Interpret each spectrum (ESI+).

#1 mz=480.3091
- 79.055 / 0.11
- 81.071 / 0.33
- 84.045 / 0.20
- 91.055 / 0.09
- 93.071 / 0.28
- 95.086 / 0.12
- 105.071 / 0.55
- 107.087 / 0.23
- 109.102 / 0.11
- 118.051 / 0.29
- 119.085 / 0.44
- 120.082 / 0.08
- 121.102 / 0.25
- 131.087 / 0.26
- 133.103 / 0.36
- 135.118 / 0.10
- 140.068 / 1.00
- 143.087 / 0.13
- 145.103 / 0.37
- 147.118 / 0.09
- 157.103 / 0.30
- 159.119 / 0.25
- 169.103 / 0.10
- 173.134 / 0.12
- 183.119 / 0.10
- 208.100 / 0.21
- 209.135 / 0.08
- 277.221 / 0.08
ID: Low-mass fragments fit 119.085 C9H11+, 109.102 C8H13+, 95.086 C7H11+, 91.055 C7H7+, 84.045 C4H6NO+, 81.071 C6H9+, 79.055 C6H7+. Commonly read as 84.045 (glutamate or glutamine fragment), though other structures fit. RT 4.5 min.

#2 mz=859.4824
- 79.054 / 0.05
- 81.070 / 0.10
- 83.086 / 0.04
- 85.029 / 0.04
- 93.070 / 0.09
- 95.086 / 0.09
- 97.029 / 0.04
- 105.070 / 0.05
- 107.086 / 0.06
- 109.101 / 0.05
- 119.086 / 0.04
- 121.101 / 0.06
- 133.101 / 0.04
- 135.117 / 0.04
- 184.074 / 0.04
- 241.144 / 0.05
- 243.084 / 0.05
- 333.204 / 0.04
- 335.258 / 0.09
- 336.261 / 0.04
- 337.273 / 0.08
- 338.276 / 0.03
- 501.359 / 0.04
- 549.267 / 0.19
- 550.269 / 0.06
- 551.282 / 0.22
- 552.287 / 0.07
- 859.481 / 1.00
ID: Low-mass fragments fit 135.117 C10H15+, 133.101 C10H13+, 119.086 C9H11+, 109.101 C8H13+, 107.086 C8H11+, 105.070 C8H9+, 97.029 C5H5O2+, 95.086 C7H11+, 93.070 C7H9+, 85.029 C4H5O2+, 83.086 C6H11+, 81.070 C6H9+, 79.054 C6H7+. RT 5.2 min.

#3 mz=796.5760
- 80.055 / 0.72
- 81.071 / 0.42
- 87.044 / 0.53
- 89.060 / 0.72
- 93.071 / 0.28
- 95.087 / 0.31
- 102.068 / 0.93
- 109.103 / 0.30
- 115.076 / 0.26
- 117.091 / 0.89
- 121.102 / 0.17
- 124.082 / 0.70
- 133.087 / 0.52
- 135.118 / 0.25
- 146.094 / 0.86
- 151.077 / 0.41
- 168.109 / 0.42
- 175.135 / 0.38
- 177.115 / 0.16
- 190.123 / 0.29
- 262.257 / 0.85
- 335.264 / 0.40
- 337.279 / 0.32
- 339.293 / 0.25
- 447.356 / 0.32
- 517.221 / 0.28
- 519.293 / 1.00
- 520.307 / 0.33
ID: Low-mass fragments fit 133.087 C6H13O3+, 117.091 C6H13O2+, 89.060 C4H9O2+, 87.044 C4H7O2+. Commonly read as 133.087 (polyethylene glycol unit), 89.060 (polyethylene glycol unit), though other structures fit. RT 6.9 min.

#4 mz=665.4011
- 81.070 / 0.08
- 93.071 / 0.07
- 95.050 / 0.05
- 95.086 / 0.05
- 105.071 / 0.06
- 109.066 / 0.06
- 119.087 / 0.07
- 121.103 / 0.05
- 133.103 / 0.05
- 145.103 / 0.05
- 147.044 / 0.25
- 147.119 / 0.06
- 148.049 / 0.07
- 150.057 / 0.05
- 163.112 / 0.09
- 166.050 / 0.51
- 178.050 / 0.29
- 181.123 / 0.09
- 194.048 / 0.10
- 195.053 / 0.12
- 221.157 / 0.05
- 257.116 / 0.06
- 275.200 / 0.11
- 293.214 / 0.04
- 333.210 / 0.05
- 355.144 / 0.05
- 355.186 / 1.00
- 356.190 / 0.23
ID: Low-mass fragments fit 163.112 C11H15O+, 81.070 C6H9+. RT 4.7 min.

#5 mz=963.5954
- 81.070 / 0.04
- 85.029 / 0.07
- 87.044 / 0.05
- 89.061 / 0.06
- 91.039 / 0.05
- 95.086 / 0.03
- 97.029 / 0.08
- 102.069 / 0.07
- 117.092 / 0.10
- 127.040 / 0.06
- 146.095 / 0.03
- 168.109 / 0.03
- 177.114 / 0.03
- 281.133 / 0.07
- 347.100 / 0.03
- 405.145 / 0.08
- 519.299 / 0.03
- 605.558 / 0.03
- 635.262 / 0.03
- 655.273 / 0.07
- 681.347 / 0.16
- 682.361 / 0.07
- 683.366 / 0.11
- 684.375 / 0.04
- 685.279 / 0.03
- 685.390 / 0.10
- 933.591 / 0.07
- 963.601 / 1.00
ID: Low-mass fragments fit 95.086 C7H11+, 91.039 C3H7O3+, 87.044 C4H7O2+, 81.070 C6H9+. RT 6.5 min.

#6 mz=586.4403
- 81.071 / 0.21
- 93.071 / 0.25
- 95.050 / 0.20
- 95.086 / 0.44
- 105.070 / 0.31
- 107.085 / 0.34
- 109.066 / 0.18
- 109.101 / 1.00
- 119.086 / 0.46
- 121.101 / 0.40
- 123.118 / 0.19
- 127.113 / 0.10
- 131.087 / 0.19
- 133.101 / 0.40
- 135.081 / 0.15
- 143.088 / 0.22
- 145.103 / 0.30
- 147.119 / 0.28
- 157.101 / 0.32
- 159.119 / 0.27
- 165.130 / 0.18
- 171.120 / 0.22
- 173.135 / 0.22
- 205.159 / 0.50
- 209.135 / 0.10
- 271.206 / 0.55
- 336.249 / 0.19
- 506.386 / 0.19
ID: Low-mass fragments fit 157.101 C12H13+, 135.081 C9H11O+, 133.101 C10H13+, 119.086 C9H11+, 109.101 C8H13+, 107.085 C8H11+, 105.070 C8H9+, 95.086 C7H11+. RT 6.4 min.

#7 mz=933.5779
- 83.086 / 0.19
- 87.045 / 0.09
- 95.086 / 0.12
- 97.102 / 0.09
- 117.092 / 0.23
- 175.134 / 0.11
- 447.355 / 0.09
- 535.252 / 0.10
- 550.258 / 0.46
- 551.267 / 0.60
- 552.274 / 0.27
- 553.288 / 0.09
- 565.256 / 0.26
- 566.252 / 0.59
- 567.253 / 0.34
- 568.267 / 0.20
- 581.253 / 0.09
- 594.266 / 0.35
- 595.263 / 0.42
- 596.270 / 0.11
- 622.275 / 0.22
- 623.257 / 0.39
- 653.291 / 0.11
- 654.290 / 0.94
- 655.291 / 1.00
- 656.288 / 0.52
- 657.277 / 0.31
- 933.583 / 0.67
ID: Low-mass fragments fit 97.102 C7H13+, 87.045 C4H7O2+, 83.086 C6H11+. RT 6.3 min.

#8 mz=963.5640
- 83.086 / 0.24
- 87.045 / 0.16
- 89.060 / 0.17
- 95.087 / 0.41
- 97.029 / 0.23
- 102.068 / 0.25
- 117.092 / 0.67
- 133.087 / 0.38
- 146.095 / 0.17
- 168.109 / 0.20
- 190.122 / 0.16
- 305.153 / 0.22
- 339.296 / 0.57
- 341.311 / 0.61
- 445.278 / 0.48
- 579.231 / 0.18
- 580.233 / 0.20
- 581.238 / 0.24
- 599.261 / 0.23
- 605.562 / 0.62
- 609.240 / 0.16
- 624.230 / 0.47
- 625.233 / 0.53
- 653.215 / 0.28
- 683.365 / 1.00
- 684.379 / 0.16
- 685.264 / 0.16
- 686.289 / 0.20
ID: Low-mass fragments fit 97.029 C5H5O2+, 89.060 C4H9O2+, 87.045 C4H7O2+, 83.086 C6H11+. Commonly read as 89.060 (polyethylene glycol unit), though other structures fit. RT 6.4 min.

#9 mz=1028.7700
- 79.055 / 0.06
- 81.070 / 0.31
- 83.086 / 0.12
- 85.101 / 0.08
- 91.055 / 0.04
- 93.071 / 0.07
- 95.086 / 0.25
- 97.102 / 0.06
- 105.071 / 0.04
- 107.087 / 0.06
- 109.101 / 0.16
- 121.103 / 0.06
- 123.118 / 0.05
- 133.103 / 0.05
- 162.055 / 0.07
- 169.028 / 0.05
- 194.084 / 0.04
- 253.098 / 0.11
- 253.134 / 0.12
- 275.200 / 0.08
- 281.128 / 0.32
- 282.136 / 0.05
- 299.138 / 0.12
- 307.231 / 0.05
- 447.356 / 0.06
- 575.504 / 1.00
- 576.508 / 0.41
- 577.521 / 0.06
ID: Low-mass fragments fit 109.101 C8H13+, 95.086 C7H11+, 85.101 C6H13+, 83.086 C6H11+, 81.070 C6H9+. RT 6.7 min.

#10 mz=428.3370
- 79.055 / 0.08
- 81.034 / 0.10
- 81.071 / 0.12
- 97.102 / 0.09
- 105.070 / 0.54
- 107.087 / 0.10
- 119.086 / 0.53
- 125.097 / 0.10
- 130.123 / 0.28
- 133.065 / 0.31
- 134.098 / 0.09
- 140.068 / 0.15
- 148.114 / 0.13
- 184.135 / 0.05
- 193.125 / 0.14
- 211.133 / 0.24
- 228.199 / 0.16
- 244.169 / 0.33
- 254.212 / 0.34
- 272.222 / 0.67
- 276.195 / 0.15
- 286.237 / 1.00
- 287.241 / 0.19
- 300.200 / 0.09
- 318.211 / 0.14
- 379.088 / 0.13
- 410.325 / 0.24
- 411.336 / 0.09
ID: Ion formula probably C24H46NO5+. A better scan would help confirm this. (p = 0.86). RT 4.3 min.
Fragment ions: m/z 410.325 C24H44NO4+; m/z 286.237 C16H32NO3+; m/z 272.222 C15H30NO3+; m/z 254.212 C15H28NO2+; m/z 211.133 C12H19O3+; m/z 133.065 C9H9O+; m/z 130.123 C7H16NO+; m/z 119.086 C9H11+; m/z 105.070 C8H9+; m/z 97.102 C7H13+; m/z 81.071 C6H9+; m/z 81.034 C5H5O+; m/z 79.055 C6H7+

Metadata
Sample origin: Zea mays
Instrument: Q-Exactive
Preparation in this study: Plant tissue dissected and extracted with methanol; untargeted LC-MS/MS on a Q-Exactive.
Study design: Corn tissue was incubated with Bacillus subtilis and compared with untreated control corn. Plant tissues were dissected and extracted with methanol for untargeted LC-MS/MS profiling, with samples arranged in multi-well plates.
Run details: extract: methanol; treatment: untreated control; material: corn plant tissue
Data set: Corn-Bacillus Interaction V
MassIVE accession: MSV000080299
